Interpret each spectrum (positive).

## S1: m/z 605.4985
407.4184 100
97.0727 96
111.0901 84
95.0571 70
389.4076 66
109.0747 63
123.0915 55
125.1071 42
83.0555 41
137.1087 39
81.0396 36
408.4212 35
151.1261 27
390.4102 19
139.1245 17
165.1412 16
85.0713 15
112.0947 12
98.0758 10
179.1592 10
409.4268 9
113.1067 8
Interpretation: Best ion formula, uncertain: C34H69O8+. Another ion of the same compound would help confirm this. Some main peaks are unassigned, so the spectrum may be mixed. RT 7.0 min.

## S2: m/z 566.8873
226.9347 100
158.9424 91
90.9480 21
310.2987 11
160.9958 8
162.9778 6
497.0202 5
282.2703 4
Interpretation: Likely inorganic or metal-containing ion. (p = 0.80). RT 10.1 min.

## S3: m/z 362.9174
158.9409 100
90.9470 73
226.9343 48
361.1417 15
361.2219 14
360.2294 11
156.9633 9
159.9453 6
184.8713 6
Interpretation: Likely inorganic or metal-containing ion. (p = 0.80). RT 9.6 min.

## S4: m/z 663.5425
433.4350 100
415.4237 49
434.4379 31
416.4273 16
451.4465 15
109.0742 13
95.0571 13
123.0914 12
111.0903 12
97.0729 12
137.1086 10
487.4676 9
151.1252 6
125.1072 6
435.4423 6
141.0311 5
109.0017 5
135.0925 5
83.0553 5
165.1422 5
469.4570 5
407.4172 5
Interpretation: No formula scored well. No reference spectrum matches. RT 7.1 min.

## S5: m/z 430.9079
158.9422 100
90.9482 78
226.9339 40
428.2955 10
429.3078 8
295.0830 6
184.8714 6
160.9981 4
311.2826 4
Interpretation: Likely inorganic or metal-containing ion. (p = 0.80). RT 9.9 min.

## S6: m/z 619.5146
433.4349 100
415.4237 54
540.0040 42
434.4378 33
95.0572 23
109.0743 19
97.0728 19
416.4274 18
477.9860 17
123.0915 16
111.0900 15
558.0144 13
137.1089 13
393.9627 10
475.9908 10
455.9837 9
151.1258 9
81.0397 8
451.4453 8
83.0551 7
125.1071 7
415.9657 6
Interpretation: No formula scored well. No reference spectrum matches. RT 7.0 min.

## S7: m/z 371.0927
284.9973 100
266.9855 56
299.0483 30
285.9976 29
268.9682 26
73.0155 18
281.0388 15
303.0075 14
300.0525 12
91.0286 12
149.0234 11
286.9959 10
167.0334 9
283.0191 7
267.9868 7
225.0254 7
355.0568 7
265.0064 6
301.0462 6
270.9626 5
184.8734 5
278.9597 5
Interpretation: Reads as iron adduct ion (FeC14H23N2O6+). This scan alone may not settle the call. (p = 0.73). RT 7.8 min.

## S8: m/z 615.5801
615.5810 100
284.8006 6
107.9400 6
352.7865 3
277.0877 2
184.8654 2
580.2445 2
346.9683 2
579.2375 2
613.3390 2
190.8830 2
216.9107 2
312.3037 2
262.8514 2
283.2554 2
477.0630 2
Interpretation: Likely inorganic or metal-containing ion. This scan alone may not settle the call. (p = 0.78). RT 9.2 min.

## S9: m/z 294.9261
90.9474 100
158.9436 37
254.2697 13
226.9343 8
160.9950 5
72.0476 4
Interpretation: Likely inorganic or metal-containing ion. (p = 0.80). RT 10.2 min.

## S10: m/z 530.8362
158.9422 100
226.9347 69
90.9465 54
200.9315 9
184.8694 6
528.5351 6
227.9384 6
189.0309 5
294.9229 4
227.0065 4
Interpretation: Likely inorganic or metal-containing ion. (p = 0.80). RT 10.0 min.

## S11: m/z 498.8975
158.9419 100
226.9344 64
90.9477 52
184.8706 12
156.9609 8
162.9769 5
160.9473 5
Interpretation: Likely inorganic or metal-containing ion. (p = 0.80). RT 10.0 min.

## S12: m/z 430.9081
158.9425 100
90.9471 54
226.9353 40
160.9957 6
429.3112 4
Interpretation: Likely inorganic or metal-containing ion. (p = 0.80). RT 10.5 min.

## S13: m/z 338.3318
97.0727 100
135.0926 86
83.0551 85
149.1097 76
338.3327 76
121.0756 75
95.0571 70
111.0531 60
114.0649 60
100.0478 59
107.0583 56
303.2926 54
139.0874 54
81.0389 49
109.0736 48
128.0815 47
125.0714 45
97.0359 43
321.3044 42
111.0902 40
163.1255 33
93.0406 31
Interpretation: Losses from the precursor: H2O + NH3 to 303.2926. No formula scored well. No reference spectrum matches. RT 8.0 min.

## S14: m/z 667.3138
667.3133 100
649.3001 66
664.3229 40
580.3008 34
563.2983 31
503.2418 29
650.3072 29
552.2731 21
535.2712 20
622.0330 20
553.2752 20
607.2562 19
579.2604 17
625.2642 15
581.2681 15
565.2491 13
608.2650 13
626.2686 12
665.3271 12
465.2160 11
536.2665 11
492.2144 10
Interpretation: Losses from the precursor: H2O to 649.3001, C3H6 to 625.2642. No formula scored well. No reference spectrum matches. RT 7.9 min.

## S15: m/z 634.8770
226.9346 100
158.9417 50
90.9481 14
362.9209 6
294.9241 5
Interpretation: Likely inorganic or metal-containing ion. (p = 0.80). RT 10.6 min.

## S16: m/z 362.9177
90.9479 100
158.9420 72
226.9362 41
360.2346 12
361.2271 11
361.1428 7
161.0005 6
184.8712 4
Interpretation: Likely inorganic or metal-containing ion. (p = 0.80). RT 10.0 min.

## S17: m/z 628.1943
355.0618 100
284.9982 40
223.0468 28
299.0499 24
359.0190 23
225.0300 21
356.0605 19 C14H14NO10+
224.0468 15
357.0588 14 C18H13O8+
371.0939 13 C16H19O10+
281.0374 12
73.0166 11
341.0044 10
300.0491 9 C15H10NO6+
303.0082 9
360.0226 8
266.9862 8
301.0464 7
149.0223 7 C8H5O3+
297.0722 7
285.9953 7
184.8687 6
Interpretation: Best ion formula, uncertain: C27H34NO16+. Another ion of the same compound would help confirm this. (p = 0.56). RT 7.8 min.

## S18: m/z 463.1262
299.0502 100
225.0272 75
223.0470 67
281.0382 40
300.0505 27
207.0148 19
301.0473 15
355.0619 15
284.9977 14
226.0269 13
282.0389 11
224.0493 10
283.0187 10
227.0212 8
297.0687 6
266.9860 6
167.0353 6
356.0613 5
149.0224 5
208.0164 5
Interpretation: Best ion formula, uncertain: C22H23O11+. Another ion of the same compound would help confirm this. Some main peaks are unassigned, so the spectrum may be mixed. RT 6.4 min.

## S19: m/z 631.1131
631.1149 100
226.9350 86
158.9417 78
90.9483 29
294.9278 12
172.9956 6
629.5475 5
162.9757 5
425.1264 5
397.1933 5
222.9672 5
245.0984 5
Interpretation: Likely inorganic or metal-containing ion. (p = 0.80). RT 10.0 min.

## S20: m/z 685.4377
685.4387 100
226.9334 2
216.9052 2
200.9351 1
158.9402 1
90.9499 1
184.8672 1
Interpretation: Best ion formula, uncertain: C42H63NaO4P+. Another ion of the same compound would help confirm this. RT 10.1 min.

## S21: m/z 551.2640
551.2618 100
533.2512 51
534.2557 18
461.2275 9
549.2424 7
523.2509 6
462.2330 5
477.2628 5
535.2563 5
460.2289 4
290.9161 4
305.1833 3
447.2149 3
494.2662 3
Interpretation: Losses from the precursor: H2O to 533.2512. Ranked ion formulas (unconfirmed): C27H39N2O10+, score 0.40. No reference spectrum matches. RT 6.7 min.

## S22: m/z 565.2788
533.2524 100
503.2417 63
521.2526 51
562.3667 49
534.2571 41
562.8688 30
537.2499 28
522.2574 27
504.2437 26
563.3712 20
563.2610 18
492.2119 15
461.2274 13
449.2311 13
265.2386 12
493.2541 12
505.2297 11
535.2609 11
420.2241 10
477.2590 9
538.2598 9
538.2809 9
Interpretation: Ranked ion formulas (unconfirmed): C28H41N2O10+, score 0.15. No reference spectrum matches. RT 7.3 min.

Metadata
Organism listed for the study: Rivulariaceae
Instrument: maXis
Method: C18 reversed phase LC-MS/MS, maXis Q-TOF, ESI
Project: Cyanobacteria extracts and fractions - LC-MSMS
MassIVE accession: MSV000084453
